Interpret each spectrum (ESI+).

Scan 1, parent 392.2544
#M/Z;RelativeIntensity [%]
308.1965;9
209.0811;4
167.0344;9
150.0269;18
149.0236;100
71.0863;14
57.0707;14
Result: Best ion formula, uncertain: C21H34N3O4+. The call may need more than this one scan. The spectrum may be mixed. RT 264 s. Collision energy 30.
Peak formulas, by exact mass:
  57.0707 C4H9+
  71.0863 C5H11+
  149.0236 C8H5O3+
  167.0344 C8H7O4+
  209.0811 C11H13O4+
Ranked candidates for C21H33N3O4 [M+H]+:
  CC(C)(C)C(=O)Nc1cc(NC(=O)C(C)(C)C)c(O)c(NC(=O)C(C)(C)C)c1 (in silico), p=0.12
  none of these, p=0.88

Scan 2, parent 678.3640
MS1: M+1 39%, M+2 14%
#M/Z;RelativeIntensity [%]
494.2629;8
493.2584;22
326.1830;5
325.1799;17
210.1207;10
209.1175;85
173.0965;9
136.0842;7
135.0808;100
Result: [M+NH4]+ of C39H48O9; best candidate, uncertain: CC(C)(c1ccc(OCC(O)CO)cc1)c1ccc(OCC(O)COc2ccc(C(C)(C)c3ccc(OCC(O)CO)cc3)cc2)cc1. Class: Benzene and substituted derivatives. RT 275 s. Collision energy 30.
Peak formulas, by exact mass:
  135.0808 C9H11O+
  173.0965 C12H13O+
  209.1175 C12H17O3+
  325.1799 C21H25O3+
  493.2584 C30H37O6+
Ranked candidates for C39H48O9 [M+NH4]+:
  CC(C)(c1ccc(OCC(O)CO)cc1)c1ccc(OCC(O)COc2ccc(C(C)(C)c3ccc(OCC(O)CO)cc3)cc2)cc1, p=0.56
  COC(O)COc1ccc(C(C)(C)c2ccc(OCC(O)COc3ccc(C(C)(C)c4ccc(OCC(O)OC)cc4)cc3)cc2)cc1, p=0.09
  none of these, p=0.35

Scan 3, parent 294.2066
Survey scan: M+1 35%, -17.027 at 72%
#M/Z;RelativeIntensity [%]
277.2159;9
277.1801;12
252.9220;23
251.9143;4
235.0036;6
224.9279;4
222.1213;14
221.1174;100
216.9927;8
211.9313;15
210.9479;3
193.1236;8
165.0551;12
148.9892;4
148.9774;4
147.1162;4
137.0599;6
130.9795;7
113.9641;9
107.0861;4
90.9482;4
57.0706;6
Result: Best ion formula, uncertain: C17H28NO3+. Another ion of the same compound would help confirm this. RT 277 s. Collision energy 30.
Peak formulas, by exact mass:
  57.0706 C4H9+
  137.0599 C8H9O2+
  165.0551 C9H9O3+
  193.1236 C12H17O2+
  221.1174 C13H17O3+
  277.1801 C17H25O3+

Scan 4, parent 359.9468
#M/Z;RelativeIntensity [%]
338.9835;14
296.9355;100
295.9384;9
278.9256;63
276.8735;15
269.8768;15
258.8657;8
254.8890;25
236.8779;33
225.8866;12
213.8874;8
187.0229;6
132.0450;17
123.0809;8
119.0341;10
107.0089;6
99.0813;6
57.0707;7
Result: Likely inorganic or metal-containing ion. The spectrum may be mixed. RT 288 s. Collision energy 30.

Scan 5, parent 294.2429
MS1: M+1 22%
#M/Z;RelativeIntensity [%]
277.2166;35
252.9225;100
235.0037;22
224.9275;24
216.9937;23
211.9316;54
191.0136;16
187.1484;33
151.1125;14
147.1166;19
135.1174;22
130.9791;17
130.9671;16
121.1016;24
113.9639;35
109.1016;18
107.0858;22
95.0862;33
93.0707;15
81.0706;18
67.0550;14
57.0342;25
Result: Best ion formula, uncertain: C18H32NO2+. RT 288 s. Collision energy 30.
Peak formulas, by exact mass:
  57.0342 C3H5O+
  67.0550 C5H7+
  81.0706 C6H9+
  93.0707 C7H9+
  95.0862 C7H11+
  107.0858 C8H11+
  109.1016 C8H13+
  121.1016 C9H13+
  135.1174 C10H15+
  147.1166 C11H15+
  151.1125 C10H15O+
  277.2166 C18H29O2+
Ranked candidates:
  19-Nor-5-androstenediol, CC12CCC3C4CCC(O)CC4=CCC3C1CCC2O as [M+NH4]+, p=0.07
  19 norandrosterone, CC12CCC3C4CCC(O)CC4CCC3C1CCC2=O as [M+NH4]+, p=0.06
  Bolandiol, CC12CCC3C4CCC(O)C=C4CCC3C1CCC2O as [M+NH4]+, p=0.05
  18-aminooctadeca-9,12,15-trienoic acid, NCCC=CCC=CCC=CCCCCCCCC(=O)O as [M+H]+, p=0.04
  none of these, p=0.78

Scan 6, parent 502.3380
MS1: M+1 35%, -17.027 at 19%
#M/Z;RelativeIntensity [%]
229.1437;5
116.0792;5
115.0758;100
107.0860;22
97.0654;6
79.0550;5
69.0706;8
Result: Tentative formulas, best first: C26H48NO8+ (57% of fragment height). Under C26H48NO8+: peaks explained: 229.1437 C12H21O4+, 115.0758 C6H11O2+, 107.0860 C8H11+, 97.0654 C6H9O+, 79.0550 C6H7+, 69.0706 C5H9+. RT 297 s. Collision energy 30.

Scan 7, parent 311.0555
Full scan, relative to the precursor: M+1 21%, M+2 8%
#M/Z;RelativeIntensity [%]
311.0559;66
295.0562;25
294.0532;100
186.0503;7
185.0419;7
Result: Tentative formulas, best first: C17H11O6+ (33% of fragment height). RT 301 s. Collision energy 30.

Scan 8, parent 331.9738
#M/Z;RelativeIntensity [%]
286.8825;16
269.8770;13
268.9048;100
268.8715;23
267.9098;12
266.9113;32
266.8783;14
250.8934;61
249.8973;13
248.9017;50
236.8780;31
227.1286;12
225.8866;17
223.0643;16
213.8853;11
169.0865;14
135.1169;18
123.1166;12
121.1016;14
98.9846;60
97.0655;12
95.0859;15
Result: Likely inorganic or metal-containing ion. The spectrum may be mixed. RT 309 s. Collision energy 30.

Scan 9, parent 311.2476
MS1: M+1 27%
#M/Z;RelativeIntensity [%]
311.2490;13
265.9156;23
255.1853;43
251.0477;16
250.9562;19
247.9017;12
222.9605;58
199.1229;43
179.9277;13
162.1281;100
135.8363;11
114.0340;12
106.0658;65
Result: [M+H]+ of C21H30N2; best candidate, uncertain: N-butan-2-yl-4-[[4-(butan-2-ylamino)phenyl]methyl]aniline, CCC(C)Nc1ccc(Cc2ccc(NC(C)CC)cc2)cc1. Class: Benzene and substituted derivatives. RT 321 s. Collision energy 30.
Peak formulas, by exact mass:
  106.0658 C7H8N+
  162.1281 C11H16N+
  199.1229 C13H15N2+
  255.1853 C17H23N2+
  311.2490 precursor
Ranked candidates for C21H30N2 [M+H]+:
  N-butan-2-yl-4-[[4-(butan-2-ylamino)phenyl]methyl]aniline, CCC(C)Nc1ccc(Cc2ccc(NC(C)CC)cc2)cc1, p=0.63
  4-[(4-amino-3-butan-2-ylphenyl)methyl]-2-butan-2-ylaniline, CCC(C)c1cc(Cc2ccc(N)c(C(C)CC)c2)ccc1N, p=0.04
  none of these, p=0.33

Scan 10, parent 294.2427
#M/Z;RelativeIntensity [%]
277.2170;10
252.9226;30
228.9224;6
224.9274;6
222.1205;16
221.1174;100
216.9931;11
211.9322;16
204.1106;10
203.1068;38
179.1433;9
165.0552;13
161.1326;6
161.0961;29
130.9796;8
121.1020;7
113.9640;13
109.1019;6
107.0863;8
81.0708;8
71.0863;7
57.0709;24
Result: Best ion formula, uncertain: C18H32NO2+. Much of the strong signal is not assigned to this ion. The spectrum may be mixed. RT 337 s. Collision energy 30.

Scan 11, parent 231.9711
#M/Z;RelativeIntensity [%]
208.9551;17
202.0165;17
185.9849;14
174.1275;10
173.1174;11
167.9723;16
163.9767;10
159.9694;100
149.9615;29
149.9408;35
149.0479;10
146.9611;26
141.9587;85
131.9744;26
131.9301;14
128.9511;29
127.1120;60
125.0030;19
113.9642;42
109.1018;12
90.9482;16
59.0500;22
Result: Likely inorganic or metal-containing ion. RT 343 s. Collision energy 30.

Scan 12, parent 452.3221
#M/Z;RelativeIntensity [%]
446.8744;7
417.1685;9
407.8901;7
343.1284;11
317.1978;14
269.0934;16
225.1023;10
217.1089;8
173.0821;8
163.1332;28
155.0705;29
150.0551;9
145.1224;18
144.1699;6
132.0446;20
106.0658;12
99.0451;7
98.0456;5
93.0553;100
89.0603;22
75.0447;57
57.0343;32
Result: Best ion formula, uncertain: C22H46NO8+. The call may need more than this one scan. The spectrum may be mixed. RT 357 s. Collision energy 30.
Peak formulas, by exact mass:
  57.0343 C3H5O+
  75.0447 C3H7O2+
  89.0603 C4H9O2+
  93.0553 C3H9O3+
  99.0451 C5H7O2+
  145.1224 C8H17O2+
  150.0551 C8H8NO2+
  155.0705 C8H11O3+
  163.1332 C8H19O3+
  173.0821 C8H13O4+

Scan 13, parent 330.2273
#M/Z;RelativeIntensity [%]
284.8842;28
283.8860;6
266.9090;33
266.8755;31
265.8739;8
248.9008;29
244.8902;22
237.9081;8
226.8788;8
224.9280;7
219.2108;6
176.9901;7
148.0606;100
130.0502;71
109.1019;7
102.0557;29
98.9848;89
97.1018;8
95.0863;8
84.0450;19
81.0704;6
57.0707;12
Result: [M+H]+ of C17H31NO5; probably glutamate dodecanoic acid, CCCCCCCCCCCC(=O)NC(CCC(=O)O)C(=O)O or a near isomer. Much of the strong signal is not assigned to this ion. The spectrum may be mixed. RT 361 s. Collision energy 30.

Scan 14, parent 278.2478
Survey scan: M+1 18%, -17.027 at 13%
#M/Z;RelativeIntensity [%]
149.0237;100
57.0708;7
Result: Best ion formula, uncertain: C18H32NO+. The call may need more than this one scan. Much of the strong signal is not assigned to this ion. RT 363 s. Collision energy 30.

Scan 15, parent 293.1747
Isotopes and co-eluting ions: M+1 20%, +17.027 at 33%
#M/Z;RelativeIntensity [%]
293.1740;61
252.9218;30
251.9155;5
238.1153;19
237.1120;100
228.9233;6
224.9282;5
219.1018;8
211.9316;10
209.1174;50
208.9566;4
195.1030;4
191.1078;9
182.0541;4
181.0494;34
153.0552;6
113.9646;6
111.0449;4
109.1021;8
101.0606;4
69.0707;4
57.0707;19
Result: Best ion formula, uncertain: C17H25O4+. The call may need more than this one scan. RT 366 s. Collision energy 30.
Peak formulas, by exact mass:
  57.0707 C4H9+
  69.0707 C5H9+
  101.0606 C5H9O2+
  109.1021 C8H13+
  111.0449 C6H7O2+
  153.0552 C8H9O3+
  181.0494 C9H9O4+
  191.1078 C12H15O2+
  195.1030 C11H15O3+
  209.1174 C12H17O3+
  219.1018 C13H15O3+
  237.1120 C13H17O4+
  293.1740 precursor

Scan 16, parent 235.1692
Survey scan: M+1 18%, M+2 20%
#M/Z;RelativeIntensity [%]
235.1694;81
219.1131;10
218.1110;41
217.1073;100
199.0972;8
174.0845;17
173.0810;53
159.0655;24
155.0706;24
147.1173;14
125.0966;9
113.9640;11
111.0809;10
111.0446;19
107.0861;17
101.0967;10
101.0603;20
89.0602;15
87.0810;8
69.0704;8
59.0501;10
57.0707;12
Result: Best ion formula, uncertain: C15H23O2+. The call may need more than this one scan. Much of the strong signal is not assigned to this ion. RT 367 s. Collision energy 30.

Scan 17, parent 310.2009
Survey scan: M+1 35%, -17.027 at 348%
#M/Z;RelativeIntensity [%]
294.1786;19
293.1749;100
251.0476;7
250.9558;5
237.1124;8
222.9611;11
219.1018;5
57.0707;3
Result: Neutral losses: NH3 to 293.1749. Tentative formulas, best first: C17H28NO4+ (39% of fragment height). Under C17H28NO4+: main product ions: 293.1749 C17H25O4+, 237.1124 C13H17O4+. RT 367 s. Collision energy 30.

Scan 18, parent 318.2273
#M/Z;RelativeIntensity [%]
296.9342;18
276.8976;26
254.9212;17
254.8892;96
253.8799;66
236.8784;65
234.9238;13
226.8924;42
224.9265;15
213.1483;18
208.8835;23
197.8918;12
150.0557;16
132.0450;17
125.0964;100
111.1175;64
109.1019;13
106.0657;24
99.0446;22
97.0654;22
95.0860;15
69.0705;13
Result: Composition C16H32NO5+; not identified further. Much of the strong signal is not assigned to this ion. The spectrum may be mixed. RT 375 s. Collision energy 30.

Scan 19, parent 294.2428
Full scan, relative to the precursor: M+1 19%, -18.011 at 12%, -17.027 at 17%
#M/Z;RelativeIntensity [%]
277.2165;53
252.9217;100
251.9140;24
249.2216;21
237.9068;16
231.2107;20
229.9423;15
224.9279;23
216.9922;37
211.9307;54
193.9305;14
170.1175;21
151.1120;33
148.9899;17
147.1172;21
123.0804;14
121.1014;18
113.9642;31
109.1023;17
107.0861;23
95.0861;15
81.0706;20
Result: Best ion formula, uncertain: C18H32NO2+. Much of the strong signal is not assigned to this ion. RT 377 s. Collision energy 30.

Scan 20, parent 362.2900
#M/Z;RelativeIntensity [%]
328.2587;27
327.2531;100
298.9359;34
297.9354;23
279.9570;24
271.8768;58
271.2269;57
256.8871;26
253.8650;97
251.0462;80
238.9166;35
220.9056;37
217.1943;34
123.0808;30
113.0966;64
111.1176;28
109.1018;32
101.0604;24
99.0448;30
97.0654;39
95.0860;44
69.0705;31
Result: Best ion formula, uncertain: C19H40NO5+. The spectrum may be mixed. RT 385 s. Collision energy 30.
Peak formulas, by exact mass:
  69.0705 C5H9+
  95.0860 C7H11+
  97.0654 C6H9O+
  99.0448 C5H7O2+
  101.0604 C5H9O2+
  109.1018 C8H13+
  111.1176 C8H15+
  113.0966 C7H13O+
  123.0808 C8H11O+
  271.2269 C16H31O3+
  327.2531 C19H35O4+

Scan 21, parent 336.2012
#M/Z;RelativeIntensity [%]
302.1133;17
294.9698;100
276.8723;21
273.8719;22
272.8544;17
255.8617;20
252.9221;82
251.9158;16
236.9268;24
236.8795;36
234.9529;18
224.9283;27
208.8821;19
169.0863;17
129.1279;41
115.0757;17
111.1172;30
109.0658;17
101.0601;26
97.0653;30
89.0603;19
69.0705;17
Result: Best ion formula, uncertain: C15H30NO7+. The call may need more than this one scan. Much of the strong signal is not assigned to this ion. The spectrum may be mixed. RT 387 s. Collision energy 30.

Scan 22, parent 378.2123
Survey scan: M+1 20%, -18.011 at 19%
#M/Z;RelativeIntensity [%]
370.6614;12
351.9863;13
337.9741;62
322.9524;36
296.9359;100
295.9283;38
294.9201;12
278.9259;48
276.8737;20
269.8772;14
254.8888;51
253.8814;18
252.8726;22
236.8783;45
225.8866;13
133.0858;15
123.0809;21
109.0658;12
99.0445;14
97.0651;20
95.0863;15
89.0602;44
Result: Unknown. RT 395 s. Collision energy 30.

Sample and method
Organism listed for the study: Reticulitermes speratus
Acquired on: Q Exactive
This injection: tissue: King food; isolate: KF_MT552; organism: Reticulitermes speratus
